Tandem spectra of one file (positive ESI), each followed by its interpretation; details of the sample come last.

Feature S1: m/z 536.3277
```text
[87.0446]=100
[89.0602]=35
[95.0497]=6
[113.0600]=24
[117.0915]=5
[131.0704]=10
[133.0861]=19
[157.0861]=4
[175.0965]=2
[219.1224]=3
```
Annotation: Likely formula C22H46O13 ([M+NH4]+, ion C22H50NO13+). Class: Organooxygen compounds. RT 4.0 min.
Annotated peaks: 87.0446 C4H7O2+ | 89.0602 C4H9O2+ | 95.0497 C6H7O+ | 113.0600 C6H9O2+ | 117.0915 C6H13O2+ | 131.0704 C6H11O3+ | 133.0861 C6H13O3+

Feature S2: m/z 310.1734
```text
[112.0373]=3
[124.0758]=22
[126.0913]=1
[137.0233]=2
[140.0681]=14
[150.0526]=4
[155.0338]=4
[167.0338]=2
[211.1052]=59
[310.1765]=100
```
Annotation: Tentative formulas, best first: C13H25N3NaO4+, score 0.17. Low-mass fragments fit 124.0758 C7H10NO+. RT 4.0 min.

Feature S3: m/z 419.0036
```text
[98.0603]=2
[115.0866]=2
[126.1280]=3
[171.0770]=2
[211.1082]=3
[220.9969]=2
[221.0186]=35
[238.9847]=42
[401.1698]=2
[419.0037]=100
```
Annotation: [M+Na]+ of C12H19Cl3O8; probably Sucralose, OCC1OC(OC2(CCl)OC(CCl)C(O)C2O)C(O)C(O)C1Cl or a near isomer. Class: Organooxygen compounds. RT 3.8 min.
Ranked candidates for C12H19Cl3O8 [M+Na]+: Sucralose, OCC1OC(OC2(CCl)OC(CCl)C(O)C2O)C(O)C(O)C1Cl 0.79 | something else 0.21
Annotated peaks: 221.0186 C6H11ClNaO5+ | 238.9847 C6H10Cl2NaO4+ | 419.0037 C12H19Cl3NaO8+ precursor

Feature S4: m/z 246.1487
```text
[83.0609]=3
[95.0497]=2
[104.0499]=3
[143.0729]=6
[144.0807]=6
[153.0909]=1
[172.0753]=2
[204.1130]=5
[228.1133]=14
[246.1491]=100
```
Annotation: Best ion formula, uncertain: C15H20NO2+. RT 3.3 min.

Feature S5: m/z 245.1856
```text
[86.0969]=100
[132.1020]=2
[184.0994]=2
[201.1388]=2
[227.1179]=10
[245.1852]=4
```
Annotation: Tentatively Leucylleucine, CC(C)CC(N)C(=O)NC(CC(C)C)C(=O)O or a related isomer (C12H24N2O3, [M+H]+). Class: Carboxylic acids and derivatives. RT 3.4 min.
Ranked candidates for C12H24N2O3 [M+H]+: Leucylleucine, CC(C)CC(N)C(=O)NC(CC(C)C)C(=O)O 0.54 | H-Leu-Ile-OH, CCC(C)C(NC(=O)C(N)CC(C)C)C(=O)O 0.05 | H-Ile-Leu-OH, CCC(C)C(N)C(=O)NC(CC(C)C)C(=O)O 0.04 | Isoleucylisoleucine, CCC(C)C(N)C(=O)NC(C(=O)O)C(C)CC 0.03 | something else 0.34
Annotated peaks: 86.0969 C5H12N+ | 245.1852 C12H25N2O3+ precursor

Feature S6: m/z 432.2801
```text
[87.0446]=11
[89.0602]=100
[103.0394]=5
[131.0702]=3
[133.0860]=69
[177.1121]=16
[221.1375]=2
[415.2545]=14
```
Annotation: Likely Nonaethylene glycol, OCCOCCOCCOCCOCCOCCOCCOCCOCCO (C18H38O10, [M+NH4]+). Class: Organooxygen compounds. RT 3.5 min.
Ranked candidates for C18H38O10 [M+NH4]+: Nonaethylene glycol, OCCOCCOCCOCCOCCOCCOCCOCCOCCO 0.88 | something else 0.12
Annotated peaks: 87.0446 C4H7O2+ | 89.0602 C4H9O2+ | 103.0394 C4H7O3+ | 133.0860 C6H13O3+ | 177.1121 C8H17O4+ | 415.2545 C18H39O10+

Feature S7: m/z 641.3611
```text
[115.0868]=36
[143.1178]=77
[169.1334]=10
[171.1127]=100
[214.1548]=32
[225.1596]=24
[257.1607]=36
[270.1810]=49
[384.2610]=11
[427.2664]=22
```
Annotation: Best ion formula, uncertain: C28H49N8O9+. RT 3.4 min.
Annotated peaks: 115.0868 C5H11N2O+ | 143.1178 C7H15N2O+ | 169.1334 C9H17N2O+ | 171.1127 C8H15N2O2+ | 214.1548 C10H20N3O2+ | 225.1596 C12H21N2O2+ | 257.1607 C11H21N4O3+ | 270.1810 C13H24N3O3+

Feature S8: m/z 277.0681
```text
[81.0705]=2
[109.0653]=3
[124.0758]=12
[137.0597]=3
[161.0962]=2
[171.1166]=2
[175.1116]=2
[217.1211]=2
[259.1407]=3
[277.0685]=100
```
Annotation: Ion formula C12H14NaO6+; adduct and structure open. A better scan would help confirm this. RT 4.1 min.

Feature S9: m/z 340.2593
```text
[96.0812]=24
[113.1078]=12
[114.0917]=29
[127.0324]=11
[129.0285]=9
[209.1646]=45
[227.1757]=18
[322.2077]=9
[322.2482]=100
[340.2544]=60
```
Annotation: Tentative formulas, best first: C18H34N3O3+, score 0.92. The first would be C18H33N3O3 as [M+H]+. Assuming C18H34N3O3+: main product ions: 322.2482 C18H32N3O2+, 227.1757 C12H23N2O2+, 209.1646 C12H21N2O+, 114.0917 C6H12NO+, 113.1078 C6H13N2+, 96.0812 C6H10N+. RT 3.8 min.

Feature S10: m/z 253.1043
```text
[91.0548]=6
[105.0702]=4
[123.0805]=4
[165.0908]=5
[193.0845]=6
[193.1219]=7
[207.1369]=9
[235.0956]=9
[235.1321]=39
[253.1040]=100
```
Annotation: Likely formula C11H18O5 ([M+Na]+, ion C11H18NaO5+). RT 3.8 min.

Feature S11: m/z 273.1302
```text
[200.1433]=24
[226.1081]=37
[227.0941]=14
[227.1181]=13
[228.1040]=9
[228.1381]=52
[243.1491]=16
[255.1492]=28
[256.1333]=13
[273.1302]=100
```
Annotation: Ion formula C11H22NaO6+; adduct and structure open. This ion alone may not settle the call. Much of the strong signal is not assigned to this ion. RT 4.1 min.

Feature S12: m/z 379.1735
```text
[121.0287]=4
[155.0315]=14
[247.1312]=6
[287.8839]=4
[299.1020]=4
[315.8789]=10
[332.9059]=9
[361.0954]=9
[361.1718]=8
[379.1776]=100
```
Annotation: Neutral losses: C5H8O4 to 247.1312. RT 4.0 min.

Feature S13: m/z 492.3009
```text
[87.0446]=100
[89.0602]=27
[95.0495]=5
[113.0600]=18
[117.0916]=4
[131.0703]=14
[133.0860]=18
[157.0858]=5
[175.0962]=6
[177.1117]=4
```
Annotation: Tentatively OCCOCCOCCOCCOCCOOCCOCCOCCOCCOCCO or a related isomer (C20H42O12, [M+NH4]+). Class: Organooxygen compounds. RT 3.8 min.
Ranked candidates for C20H42O12 [M+NH4]+: OCCOCCOCCOCCOCCOOCCOCCOCCOCCOCCO 0.20 | something else 0.80
Annotated peaks: 87.0446 C4H7O2+ | 89.0602 C4H9O2+ | 95.0495 C6H7O+ | 113.0600 C6H9O2+ | 131.0703 C6H11O3+ | 133.0860 C6H13O3+ | 157.0858 C8H13O3+ | 175.0962 C8H15O4+

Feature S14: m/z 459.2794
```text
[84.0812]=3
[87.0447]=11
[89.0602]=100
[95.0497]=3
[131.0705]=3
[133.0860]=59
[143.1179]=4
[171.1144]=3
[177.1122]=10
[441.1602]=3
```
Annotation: Likely decaethylene glycol, OCCOCCOCCOCCOCCOCCOCCOCCOCCOCCO (C20H42O11, [M+H]+). Class: Organooxygen compounds. RT 4.1 min.
Ranked candidates for C20H42O11 [M+H]+: decaethylene glycol, OCCOCCOCCOCCOCCOCCOCCOCCOCCOCCO 0.89 | something else 0.11
Annotated peaks: 87.0447 C4H7O2+ | 89.0602 C4H9O2+ | 133.0860 C6H13O3+ | 177.1122 C8H17O4+

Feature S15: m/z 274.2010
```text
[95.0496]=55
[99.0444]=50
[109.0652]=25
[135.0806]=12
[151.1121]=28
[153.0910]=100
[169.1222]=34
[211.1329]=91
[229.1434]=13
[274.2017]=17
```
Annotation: Best ion formula, uncertain: C14H28NO4+. A better scan would help confirm this. RT 3.6 min.
Annotated peaks: 95.0496 C6H7O+ | 99.0444 C5H7O2+ | 109.0652 C7H9O+ | 135.0806 C9H11O+ | 169.1222 C10H17O2+ | 211.1329 C12H19O3+ | 229.1434 C12H21O4+ | 274.2017 C14H28NO4+ precursor

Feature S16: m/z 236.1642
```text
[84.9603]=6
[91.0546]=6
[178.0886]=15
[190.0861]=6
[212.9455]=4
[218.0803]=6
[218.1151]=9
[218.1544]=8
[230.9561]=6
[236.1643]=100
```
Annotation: Best ion formula, uncertain: C14H22NO2+. RT 3.4 min.

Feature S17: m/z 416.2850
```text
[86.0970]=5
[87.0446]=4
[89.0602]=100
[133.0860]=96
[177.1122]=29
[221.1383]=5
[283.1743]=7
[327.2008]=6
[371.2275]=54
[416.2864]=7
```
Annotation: Likely formula C18H38O9 ([M+NH4]+, ion C18H42NO9+). Class: Organooxygen compounds. RT 3.6 min.
Ranked candidates for C18H38O9 [M+NH4]+: 3,6,9,12,15,18,21,24-octaoxahexacosan-1-ol, CCOCCOCCOCCOCCOCCOCCOCCOCCO 0.41 | something else 0.59
Annotated peaks: 87.0446 C4H7O2+ | 89.0602 C4H9O2+ | 133.0860 C6H13O3+ | 177.1122 C8H17O4+ | 221.1383 C10H21O5+ | 327.2008 C14H31O8+ | 371.2275 C16H35O9+ | 416.2864 C18H42NO9+ precursor

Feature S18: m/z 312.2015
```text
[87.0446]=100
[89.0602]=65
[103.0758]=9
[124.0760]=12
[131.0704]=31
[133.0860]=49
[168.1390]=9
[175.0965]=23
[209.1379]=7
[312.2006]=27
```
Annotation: Likely formula C13H26O7 ([M+NH4]+, ion C13H30NO7+). RT 3.9 min.
Ranked candidates for C13H26O7 [M+NH4]+: COCCOCCOCCOCCOCCC(=O)OC 0.29 | OCCOCCOCCOCCOCCOCC1CO1 0.04 | COCCOCCOCCOCCOCCOCC=O 0.04 | something else 0.63
Annotated peaks: 87.0446 C4H7O2+ | 89.0602 C4H9O2+ | 103.0758 C5H11O2+ | 131.0704 C6H11O3+ | 133.0860 C6H13O3+ | 168.1390 C10H18NO+ | 209.1379 C9H21O5+ | 312.2006 C13H30NO7+ precursor

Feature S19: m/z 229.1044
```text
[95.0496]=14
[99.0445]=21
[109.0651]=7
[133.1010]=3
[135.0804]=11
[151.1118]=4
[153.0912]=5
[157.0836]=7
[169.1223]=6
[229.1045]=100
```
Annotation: Best ion formula, uncertain: C9H18NaO5+. This ion alone may not settle the call. RT 3.5 min.
Annotated peaks: 95.0496 C6H7O+ | 99.0445 C5H7O2+ | 109.0651 C7H9O+ | 135.0804 C9H11O+ | 153.0912 C9H13O2+ | 157.0836 C6H14NaO3+ | 229.1045 C9H18NaO5+ precursor

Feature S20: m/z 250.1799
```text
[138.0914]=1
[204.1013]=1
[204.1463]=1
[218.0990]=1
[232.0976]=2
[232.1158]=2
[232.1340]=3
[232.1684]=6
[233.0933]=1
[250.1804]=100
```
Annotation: Likely formula C15H23NO2 ([M+H]+, ion C15H24NO2+). RT 3.3 min.

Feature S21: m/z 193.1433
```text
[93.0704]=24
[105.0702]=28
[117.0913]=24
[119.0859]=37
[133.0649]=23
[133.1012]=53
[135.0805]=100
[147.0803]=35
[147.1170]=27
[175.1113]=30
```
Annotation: Likely formula C9H20O4 ([M+H]+, ion C9H21O4+). Much of the strong signal is not assigned to this ion. RT 3.4 min.

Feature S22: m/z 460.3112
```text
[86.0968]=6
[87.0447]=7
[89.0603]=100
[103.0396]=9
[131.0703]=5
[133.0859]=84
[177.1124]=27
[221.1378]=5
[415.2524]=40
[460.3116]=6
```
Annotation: Tentatively PEG-10EO, CCOCCOCCOCCOCCOCCOCCOCCOCCOCCO (C20H42O10, [M+NH4]+). Class: Organooxygen compounds. RT 3.9 min.
Ranked candidates for C20H42O10 [M+NH4]+: PEG-10EO, CCOCCOCCOCCOCCOCCOCCOCCOCCOCCO 0.53 | something else 0.47
Annotated peaks: 87.0447 C4H7O2+ | 89.0603 C4H9O2+ | 103.0396 C4H7O3+ | 131.0703 C6H11O3+ | 133.0859 C6H13O3+ | 177.1124 C8H17O4+ | 221.1378 C10H21O5+ | 460.3116 C20H46NO10+ precursor

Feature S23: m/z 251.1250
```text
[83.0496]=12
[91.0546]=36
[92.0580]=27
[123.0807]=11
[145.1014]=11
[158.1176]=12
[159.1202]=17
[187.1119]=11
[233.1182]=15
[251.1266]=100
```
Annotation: Best ion formula, uncertain: C12H20NaO4+. RT 3.6 min.
Annotated peaks: 83.0496 C5H7O+ | 91.0546 C7H7+ | 123.0807 C8H11O+ | 145.1014 C11H13+ | 251.1266 C12H20NaO4+ precursor

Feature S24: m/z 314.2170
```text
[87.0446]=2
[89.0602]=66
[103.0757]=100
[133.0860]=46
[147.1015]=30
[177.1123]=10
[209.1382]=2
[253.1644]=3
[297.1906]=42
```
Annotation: Likely hexaethylene glycol monomethyl ether, COCCOCCOCCOCCOCCOCCO (C13H28O7, [M+NH4]+). Class: Organooxygen compounds. RT 3.7 min.
Ranked candidates for C13H28O7 [M+NH4]+: hexaethylene glycol monomethyl ether, COCCOCCOCCOCCOCCOCCO 0.80 | something else 0.20
Annotated peaks: 89.0602 C4H9O2+ | 103.0757 C5H11O2+ | 133.0860 C6H13O3+ | 147.1015 C7H15O3+ | 297.1906 C13H29O7+

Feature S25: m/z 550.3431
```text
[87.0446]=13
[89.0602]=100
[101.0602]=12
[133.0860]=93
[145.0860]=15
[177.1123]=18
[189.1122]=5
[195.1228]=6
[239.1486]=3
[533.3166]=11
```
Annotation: Tentatively OCCOCCOCCOCC(COCCOCCO)(COCCOCCO)COCCOCCO or a related isomer (C23H48O13, [M+NH4]+). RT 4.0 min.
Annotated peaks: 87.0446 C4H7O2+ | 89.0602 C4H9O2+ | 101.0602 C5H9O2+ | 133.0860 C6H13O3+ | 145.0860 C7H13O3+ | 177.1123 C8H17O4+ | 189.1122 C9H17O4+ | 195.1228 C8H19O5+ | 533.3166 C23H49O13+

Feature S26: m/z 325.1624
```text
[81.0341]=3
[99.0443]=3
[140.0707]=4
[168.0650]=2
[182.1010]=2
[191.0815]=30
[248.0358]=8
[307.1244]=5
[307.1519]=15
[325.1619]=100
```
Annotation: Best ion formula, uncertain: C15H26NaO6+. This ion alone may not settle the call. RT 3.7 min.

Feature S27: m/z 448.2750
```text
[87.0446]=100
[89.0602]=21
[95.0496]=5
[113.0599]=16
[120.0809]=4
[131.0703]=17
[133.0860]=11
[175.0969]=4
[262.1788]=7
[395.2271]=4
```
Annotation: Best ion formula, uncertain: C18H42NO11+. RT 3.6 min.
Annotated peaks: 87.0446 C4H7O2+ | 89.0602 C4H9O2+ | 95.0496 C6H7O+ | 113.0599 C6H9O2+ | 131.0703 C6H11O3+ | 133.0860 C6H13O3+ | 175.0969 C8H15O4+ | 395.2271 C18H35O9+

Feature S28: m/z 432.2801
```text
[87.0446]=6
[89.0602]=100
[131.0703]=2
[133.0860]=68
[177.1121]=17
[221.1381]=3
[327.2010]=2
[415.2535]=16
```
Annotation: Likely Nonaethylene glycol, OCCOCCOCCOCCOCCOCCOCCOCCOCCO (C18H38O10, [M+NH4]+). Class: Organooxygen compounds. RT 3.8 min.
Ranked candidates for C18H38O10 [M+NH4]+: Nonaethylene glycol, OCCOCCOCCOCCOCCOCCOCCOCCOCCO 0.88 | something else 0.12
Annotated peaks: 87.0446 C4H7O2+ | 89.0602 C4H9O2+ | 133.0860 C6H13O3+ | 177.1121 C8H17O4+ | 415.2535 C18H39O10+

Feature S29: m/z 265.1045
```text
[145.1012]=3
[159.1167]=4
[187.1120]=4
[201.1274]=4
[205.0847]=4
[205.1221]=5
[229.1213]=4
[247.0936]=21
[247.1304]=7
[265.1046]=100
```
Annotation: Best ion formula, uncertain: C12H18NaO5+. RT 4.1 min.
Annotated peaks: 145.1012 C11H13+ | 205.0847 C10H14NaO3+ | 247.0936 C12H16NaO4+ | 265.1046 C12H18NaO5+ precursor

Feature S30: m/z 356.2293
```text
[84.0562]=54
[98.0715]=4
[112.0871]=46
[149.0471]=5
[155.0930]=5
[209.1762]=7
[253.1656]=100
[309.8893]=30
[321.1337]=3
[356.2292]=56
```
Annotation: Best ion formula, uncertain: C15H34NO8+. A better scan would help confirm this. RT 3.9 min.
Ranked candidates for C15H30O8 [M+NH4]+: COCCOCCOCCOCCOCCOCCC(=O)OC 0.16 | something else 0.84
Annotated peaks: 253.1656 C11H25O6+ | 356.2292 C15H34NO8+ precursor

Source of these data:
Source given for the study: environmental samples
Acquired on: Q Exactive
Preparation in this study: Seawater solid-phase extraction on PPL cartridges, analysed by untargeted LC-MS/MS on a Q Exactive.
Extract: PPL solid-phase extraction
Material: coastal sea water DOM
Data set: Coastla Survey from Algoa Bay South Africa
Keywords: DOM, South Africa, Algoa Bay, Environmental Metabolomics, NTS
